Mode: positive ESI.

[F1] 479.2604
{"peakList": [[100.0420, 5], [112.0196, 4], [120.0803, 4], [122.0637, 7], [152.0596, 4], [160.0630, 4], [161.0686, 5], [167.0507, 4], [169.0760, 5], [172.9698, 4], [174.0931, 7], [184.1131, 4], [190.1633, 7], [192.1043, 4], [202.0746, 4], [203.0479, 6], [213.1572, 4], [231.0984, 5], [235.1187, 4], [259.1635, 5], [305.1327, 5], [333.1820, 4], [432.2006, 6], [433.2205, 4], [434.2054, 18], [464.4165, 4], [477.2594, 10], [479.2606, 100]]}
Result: Precursor loses C2H6O to 433.2205. Low-mass fragments fit 120.0803 C8H10N+. No confident formula. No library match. Retention 511 s.

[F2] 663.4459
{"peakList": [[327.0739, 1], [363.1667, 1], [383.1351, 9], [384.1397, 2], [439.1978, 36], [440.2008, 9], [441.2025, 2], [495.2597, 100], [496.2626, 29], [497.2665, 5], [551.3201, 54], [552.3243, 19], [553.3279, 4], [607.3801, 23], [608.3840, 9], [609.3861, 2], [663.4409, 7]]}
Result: Tentative formulas, best first: C38H63O9+ 0.40. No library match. Retention 600 s.

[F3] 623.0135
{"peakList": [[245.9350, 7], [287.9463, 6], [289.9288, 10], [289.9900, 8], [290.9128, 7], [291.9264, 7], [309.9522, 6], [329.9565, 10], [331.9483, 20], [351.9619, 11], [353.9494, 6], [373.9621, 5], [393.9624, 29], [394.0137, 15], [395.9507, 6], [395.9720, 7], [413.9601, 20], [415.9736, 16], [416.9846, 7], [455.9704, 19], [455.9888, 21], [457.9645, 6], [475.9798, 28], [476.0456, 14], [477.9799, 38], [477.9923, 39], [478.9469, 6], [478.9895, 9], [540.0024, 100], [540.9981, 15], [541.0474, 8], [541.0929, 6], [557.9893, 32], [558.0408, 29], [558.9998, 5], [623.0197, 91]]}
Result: Reads as inorganic or metal-containing ion. Retention 470 s.

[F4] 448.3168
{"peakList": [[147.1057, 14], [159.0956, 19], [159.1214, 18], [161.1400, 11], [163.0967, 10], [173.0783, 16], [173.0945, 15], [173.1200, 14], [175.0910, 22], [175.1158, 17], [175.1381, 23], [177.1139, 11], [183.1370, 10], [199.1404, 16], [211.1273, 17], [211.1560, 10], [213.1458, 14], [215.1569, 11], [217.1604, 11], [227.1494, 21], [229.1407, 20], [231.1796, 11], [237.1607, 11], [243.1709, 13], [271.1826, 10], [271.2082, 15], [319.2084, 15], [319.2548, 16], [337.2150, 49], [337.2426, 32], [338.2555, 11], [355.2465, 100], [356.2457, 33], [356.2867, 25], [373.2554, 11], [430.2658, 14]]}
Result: Tentative composition C25H42N3O4+. Retention 463 s.

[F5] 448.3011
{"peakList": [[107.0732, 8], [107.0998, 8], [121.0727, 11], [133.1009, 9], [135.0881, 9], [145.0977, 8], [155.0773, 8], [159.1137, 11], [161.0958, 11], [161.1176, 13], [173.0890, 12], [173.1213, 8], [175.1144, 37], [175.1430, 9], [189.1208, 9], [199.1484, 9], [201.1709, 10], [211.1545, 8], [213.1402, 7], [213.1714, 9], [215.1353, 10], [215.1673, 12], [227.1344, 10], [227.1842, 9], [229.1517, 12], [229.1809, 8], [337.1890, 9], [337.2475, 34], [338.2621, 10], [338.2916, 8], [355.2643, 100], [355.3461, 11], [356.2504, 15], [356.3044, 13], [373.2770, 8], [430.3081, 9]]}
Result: Low-mass fragments fit 161.1176 C8H17O3+, 133.1009 C10H13+. No confident formula. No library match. Retention 465 s.

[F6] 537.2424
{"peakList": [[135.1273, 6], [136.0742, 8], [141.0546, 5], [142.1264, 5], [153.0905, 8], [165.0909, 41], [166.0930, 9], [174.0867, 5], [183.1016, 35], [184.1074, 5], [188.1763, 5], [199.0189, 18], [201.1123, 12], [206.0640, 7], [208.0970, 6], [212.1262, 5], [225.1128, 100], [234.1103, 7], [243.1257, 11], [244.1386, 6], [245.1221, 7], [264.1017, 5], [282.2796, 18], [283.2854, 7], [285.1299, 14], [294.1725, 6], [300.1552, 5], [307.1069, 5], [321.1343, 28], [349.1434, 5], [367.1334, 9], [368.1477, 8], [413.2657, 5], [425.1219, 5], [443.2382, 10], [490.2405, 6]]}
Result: Low-mass fragments fit 174.0867 C6H12N3O3+, 141.0546 C7H9O3+. No confident formula. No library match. Retention 518 s.

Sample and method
Sample origin: Staphylococcus aureus
Mass spectrometer: maXis
Study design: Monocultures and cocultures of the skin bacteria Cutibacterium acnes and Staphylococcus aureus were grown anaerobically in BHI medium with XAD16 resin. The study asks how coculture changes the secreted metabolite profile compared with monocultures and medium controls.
Run details: material: culture XAD16 extract; method: C18 reversed phase, maXis Q-TOF, ESI positive; extract: methanol-water (4:1); medium: BHI with XAD16; treatment: monoculture; strain: JE2; setting: anaerobic
Dataset: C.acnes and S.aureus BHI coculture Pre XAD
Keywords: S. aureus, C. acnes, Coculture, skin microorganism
